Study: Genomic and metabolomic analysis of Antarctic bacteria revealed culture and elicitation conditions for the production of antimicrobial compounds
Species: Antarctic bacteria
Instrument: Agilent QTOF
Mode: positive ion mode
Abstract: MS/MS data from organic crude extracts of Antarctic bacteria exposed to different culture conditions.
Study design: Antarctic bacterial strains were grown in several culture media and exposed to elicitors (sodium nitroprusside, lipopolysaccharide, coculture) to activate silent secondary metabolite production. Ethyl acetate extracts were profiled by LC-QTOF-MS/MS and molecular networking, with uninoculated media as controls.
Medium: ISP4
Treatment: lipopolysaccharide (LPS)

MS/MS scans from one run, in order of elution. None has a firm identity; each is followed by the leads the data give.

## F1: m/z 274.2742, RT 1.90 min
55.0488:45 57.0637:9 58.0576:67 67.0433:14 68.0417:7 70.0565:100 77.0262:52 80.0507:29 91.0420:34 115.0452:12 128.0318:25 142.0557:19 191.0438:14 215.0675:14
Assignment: The ion is C16H36NO2+. This scan alone may not settle the call. Much of the strong signal is not assigned to this ion.

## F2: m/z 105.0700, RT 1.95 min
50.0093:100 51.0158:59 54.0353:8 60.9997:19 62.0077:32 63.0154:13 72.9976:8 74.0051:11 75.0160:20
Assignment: The ion is C8H9+. Much of the strong signal is not assigned to this ion.

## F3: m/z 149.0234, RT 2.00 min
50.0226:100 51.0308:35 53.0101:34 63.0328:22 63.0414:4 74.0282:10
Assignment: Tentative composition C8H5O3+. Much of the strong signal is not assigned to this ion.

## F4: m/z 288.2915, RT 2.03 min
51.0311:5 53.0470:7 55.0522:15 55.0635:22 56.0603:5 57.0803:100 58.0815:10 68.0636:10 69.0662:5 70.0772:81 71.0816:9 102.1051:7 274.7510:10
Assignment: Tentative composition C17H38NO2+. This scan alone may not settle the call. Much of the strong signal is not assigned to this ion.

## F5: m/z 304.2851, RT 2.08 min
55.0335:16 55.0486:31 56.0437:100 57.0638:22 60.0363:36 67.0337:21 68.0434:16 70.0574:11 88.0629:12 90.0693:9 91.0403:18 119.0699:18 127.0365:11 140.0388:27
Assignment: Tentative composition C17H38NO3+. Another ion of the same compound would help confirm this. Much of the strong signal is not assigned to this ion.

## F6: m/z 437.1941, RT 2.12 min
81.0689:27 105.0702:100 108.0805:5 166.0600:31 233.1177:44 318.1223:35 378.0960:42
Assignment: Tentative composition C24H30NaO6+. This scan alone may not settle the call.
Assigned peaks: 81.0689 C6H9+; 105.0702 C8H9+; 233.1177 C14H17O3+
Ranked candidates for C24H30O6 [M+Na]+: Eplerenone, COC(=O)C1CC2=CC(=O)CCC2(C)C23OC2CC2(C)C(CCC24CCC(=O)O4)C13 18%; not listed 82%

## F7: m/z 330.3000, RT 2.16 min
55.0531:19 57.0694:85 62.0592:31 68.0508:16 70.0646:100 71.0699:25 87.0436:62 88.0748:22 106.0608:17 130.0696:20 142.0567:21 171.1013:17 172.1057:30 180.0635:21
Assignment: The ion is C19H40NO3+. This scan alone may not settle the call.
Assigned peaks: 55.0531 C4H7+; 57.0694 C4H9+; 87.0436 C4H7O2+; 171.1013 C9H15O3+

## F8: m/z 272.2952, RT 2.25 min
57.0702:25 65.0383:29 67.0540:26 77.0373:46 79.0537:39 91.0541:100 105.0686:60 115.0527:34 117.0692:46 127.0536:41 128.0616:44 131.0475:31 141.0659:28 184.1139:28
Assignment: Tentative composition C17H38NO+. This scan alone may not settle the call.

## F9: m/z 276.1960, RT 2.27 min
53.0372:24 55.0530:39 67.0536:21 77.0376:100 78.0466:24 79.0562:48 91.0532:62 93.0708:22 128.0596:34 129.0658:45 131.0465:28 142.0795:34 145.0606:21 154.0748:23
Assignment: The ion is C17H26NO2+. This scan alone may not settle the call.
Assigned peaks: 53.0372 C4H5+; 55.0530 C4H7+; 67.0536 C5H7+; 77.0376 C6H5+; 91.0532 C7H7+; 93.0708 C7H9+

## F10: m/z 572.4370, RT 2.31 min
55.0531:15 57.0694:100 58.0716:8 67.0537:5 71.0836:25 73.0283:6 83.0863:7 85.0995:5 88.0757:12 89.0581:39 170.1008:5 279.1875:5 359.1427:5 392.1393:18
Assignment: [M+NH4]+ of C28H58O10; a weak lead is CCCCCCCCCCOCCOCCOCCOCCOCCOCCOCCOCCOCCO or something close to it.
Assigned peaks: 55.0531 C4H7+; 57.0694 C4H9+; 67.0537 C5H7+; 73.0283 C3H5O2+; 83.0863 C6H11+; 85.0995 C6H13+; 89.0581 C4H9O2+
Ranked candidates for C28H58O10 [M+NH4]+: CCCCCCCCCCOCCOCCOCCOCCOCCOCCOCCOCCOCCO 55%; not listed 45%

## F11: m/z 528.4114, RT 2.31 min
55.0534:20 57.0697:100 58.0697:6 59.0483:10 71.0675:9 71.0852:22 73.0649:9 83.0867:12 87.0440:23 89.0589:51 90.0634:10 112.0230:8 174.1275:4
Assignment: [M+NH4]+ of C26H54O9; a weak lead is CCCCCCCCCCOCCOCCOCCOCCOCCOCCOCCOCCO or something close to it.
Assigned peaks: 55.0534 C4H7+; 57.0697 C4H9+; 59.0483 C3H7O+; 71.0852 C5H11+; 73.0649 C4H9O+; 83.0867 C6H11+; 87.0440 C4H7O2+; 89.0589 C4H9O2+; 174.1275 C12H16N+
Ranked candidates for C26H54O9 [M+NH4]+: CCCCCCCCCCOCCOCCOCCOCCOCCOCCOCCOCCO 60%; not listed 40%

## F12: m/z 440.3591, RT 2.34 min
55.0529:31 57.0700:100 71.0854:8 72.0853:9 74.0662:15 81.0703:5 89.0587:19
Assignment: Ion C22H50NO7+, likely [M+NH4]+ of C22H46O7; structure open.
Assigned peaks: 55.0529 C4H7+; 57.0700 C4H9+; 71.0854 C5H11+; 81.0703 C6H9+; 89.0587 C4H9O2+
Ranked candidates for C22H46O7 [M+NH4]+: CCCCCCCCCCOCCOCCOCCOCCOCCOCCO 50%; not listed 50%

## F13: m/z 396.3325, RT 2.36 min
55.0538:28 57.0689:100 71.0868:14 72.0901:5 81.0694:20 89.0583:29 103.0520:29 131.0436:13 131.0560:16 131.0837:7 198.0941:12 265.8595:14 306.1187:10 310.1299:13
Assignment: Ion C20H46NO6+, likely [M+NH4]+ of C20H42O6; structure open. This scan alone may not settle the call.
Assigned peaks: 55.0538 C4H7+; 57.0689 C4H9+; 71.0868 C5H11+; 81.0694 C6H9+; 89.0583 C4H9O2+; 131.0837 C10H11+
Ranked candidates for C20H42O6 [M+NH4]+: 2-[2-[2-[2-(2-decoxyethoxy)ethoxy]ethoxy]ethoxy]ethanol, CCCCCCCCCCOCCOCCOCCOCCOCCO 27%; CCCCCCC(C)CCOCCOCCOCCOCCOCCO 4%; not listed 69%

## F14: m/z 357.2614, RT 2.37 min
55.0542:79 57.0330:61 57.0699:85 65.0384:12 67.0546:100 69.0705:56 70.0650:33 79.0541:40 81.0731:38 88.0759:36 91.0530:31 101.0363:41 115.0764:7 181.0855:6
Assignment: Low-mass fragments fit 115.0764 C6H11O2+, 88.0759 C4H10NO+, 79.0541 C6H7+, 70.0650 C4H8N+, 69.0705 C5H9+, 67.0546 C5H7+, 57.0699 C4H9+, 57.0330 C3H5O+, 55.0542 C4H7+. Possible markers: 70.0650 (proline immonium).

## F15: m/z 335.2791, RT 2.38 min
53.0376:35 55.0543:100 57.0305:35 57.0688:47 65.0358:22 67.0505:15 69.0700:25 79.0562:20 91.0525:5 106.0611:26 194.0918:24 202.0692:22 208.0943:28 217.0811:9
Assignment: Ion C18H39O5+, likely [M+H]+ of C18H38O5; structure open. This scan alone may not settle the call.
Assigned peaks: 53.0376 C4H5+; 55.0543 C4H7+; 57.0688 C4H9+; 69.0700 C5H9+; 91.0525 C7H7+
Ranked candidates for C18H38O5 [M+H]+: 2-[2-[2-(2-decoxyethoxy)ethoxy]ethoxy]ethanol, CCCCCCCCCCOCCOCCOCCOCCO 42%; 2-[2-[2-[2-(3-methylnonoxy)ethoxy]ethoxy]ethoxy]ethanol, CCCCCCC(C)CCOCCOCCOCCOCCO 5%; not listed 53%

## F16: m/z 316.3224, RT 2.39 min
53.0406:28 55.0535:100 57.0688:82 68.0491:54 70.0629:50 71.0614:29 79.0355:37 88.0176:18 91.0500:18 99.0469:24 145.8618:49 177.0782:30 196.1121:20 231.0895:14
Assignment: The ion is C19H42NO2+. This scan alone may not settle the call. Much of the strong signal is not assigned to this ion.

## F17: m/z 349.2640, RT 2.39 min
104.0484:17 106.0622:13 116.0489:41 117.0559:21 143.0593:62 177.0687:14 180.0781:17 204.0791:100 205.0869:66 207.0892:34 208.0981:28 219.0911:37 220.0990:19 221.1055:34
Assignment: Ion C24H33N2+, likely [M+H]+ of C24H32N2; structure open.
Assigned peaks: 104.0484 C7H6N+; 116.0489 C8H6N+; 143.0593 C9H7N2+; 177.0687 C14H9+; 207.0892 C14H11N2+; 221.1055 C15H13N2+

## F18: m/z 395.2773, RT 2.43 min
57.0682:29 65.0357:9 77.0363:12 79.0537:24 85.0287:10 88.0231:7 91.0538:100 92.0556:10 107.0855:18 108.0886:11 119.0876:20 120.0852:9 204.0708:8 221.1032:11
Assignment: Ion C23H39O5+, likely [M+H]+ of C23H38O5; structure open. This scan alone may not settle the call.
Assigned peaks: 57.0682 C4H9+; 79.0537 C6H7+; 85.0287 C4H5O2+; 91.0538 C7H7+; 107.0855 C8H11+
Ranked candidates for C23H38O5 [M+H]+: Gemeprost, CCCCC(C)(C)C(O)C=CC1C(O)CC(=O)C1CCCCC=CC(=O)OC 18%; not listed 82%

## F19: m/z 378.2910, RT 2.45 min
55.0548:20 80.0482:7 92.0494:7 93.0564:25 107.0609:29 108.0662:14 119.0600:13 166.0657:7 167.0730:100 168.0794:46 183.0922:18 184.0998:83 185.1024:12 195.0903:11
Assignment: Low-mass fragments fit 92.0494 C6H6N+, 55.0548 C4H7+.

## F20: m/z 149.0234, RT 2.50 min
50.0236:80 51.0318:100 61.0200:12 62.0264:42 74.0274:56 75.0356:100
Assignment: Tentative composition C8H5O3+. This scan alone may not settle the call. Much of the strong signal is not assigned to this ion.

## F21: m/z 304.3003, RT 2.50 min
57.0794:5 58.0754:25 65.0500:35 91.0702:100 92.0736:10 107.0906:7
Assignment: The ion is C21H38N+. Much of the strong signal is not assigned to this ion.

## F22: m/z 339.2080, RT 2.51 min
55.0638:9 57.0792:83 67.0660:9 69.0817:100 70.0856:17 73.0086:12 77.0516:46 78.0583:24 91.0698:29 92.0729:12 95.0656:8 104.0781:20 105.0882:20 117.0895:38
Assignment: Tentative composition C21H27N2O2+. This scan alone may not settle the call. Much of the strong signal is not assigned to this ion.

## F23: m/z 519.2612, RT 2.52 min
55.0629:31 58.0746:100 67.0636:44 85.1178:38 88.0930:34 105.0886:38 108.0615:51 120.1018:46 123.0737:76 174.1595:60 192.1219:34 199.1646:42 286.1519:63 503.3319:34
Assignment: Low-mass fragments fit 174.1595 C8H20N3O+, 120.1018 C5H14NO2+.

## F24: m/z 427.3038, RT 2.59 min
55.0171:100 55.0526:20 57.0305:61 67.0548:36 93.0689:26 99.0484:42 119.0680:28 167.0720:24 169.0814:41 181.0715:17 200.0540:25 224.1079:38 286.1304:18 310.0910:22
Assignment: Low-mass fragments fit 67.0548 C5H7+, 55.0526 C4H7+, 55.0171 C3H3O+.

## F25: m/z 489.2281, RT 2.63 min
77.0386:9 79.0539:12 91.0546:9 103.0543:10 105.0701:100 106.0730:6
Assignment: Low-mass fragments fit 105.0701 C8H9+, 103.0543 C8H7+, 91.0546 C7H7+, 77.0386 C6H5+.

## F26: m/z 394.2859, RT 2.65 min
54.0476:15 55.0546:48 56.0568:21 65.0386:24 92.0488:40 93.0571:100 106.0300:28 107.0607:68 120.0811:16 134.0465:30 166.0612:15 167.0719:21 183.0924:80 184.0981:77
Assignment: Low-mass fragments fit 120.0811 C8H10N+, 65.0386 C5H5+, 55.0546 C4H7+. Possible markers: 120.0811 (phenylalanine immonium).

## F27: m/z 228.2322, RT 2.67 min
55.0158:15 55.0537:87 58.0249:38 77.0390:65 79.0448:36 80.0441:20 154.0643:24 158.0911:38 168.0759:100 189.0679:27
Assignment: Tentative composition C14H30NO+. This scan alone may not settle the call. Much of the strong signal is not assigned to this ion.

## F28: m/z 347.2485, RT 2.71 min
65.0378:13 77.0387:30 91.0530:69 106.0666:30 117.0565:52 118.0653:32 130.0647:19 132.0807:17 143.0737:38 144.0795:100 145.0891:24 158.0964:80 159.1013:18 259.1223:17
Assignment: Tentative composition C24H31N2+.
Assigned peaks: 65.0378 C5H5+; 77.0387 C6H5+; 91.0530 C7H7+; 118.0653 C8H8N+; 130.0647 C9H8N+; 132.0807 C9H10N+; 144.0795 C10H10N+; 158.0964 C11H12N+
Ranked candidates for C24H30N2 [M+H]+: CC1=CC(C)(C)Nc2ccc(C3(C)CC(C)(C)Nc4ccccc43)cc21 16%; not listed 84%

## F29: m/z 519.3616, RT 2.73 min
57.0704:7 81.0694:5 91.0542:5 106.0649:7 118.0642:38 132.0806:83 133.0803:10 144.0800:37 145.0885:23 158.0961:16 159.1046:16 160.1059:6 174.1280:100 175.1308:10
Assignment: Low-mass fragments fit 158.0961 C11H12N+, 132.0806 C9H10N+, 106.0649 C7H8N+, 91.0542 C7H7+, 57.0704 C4H9+.
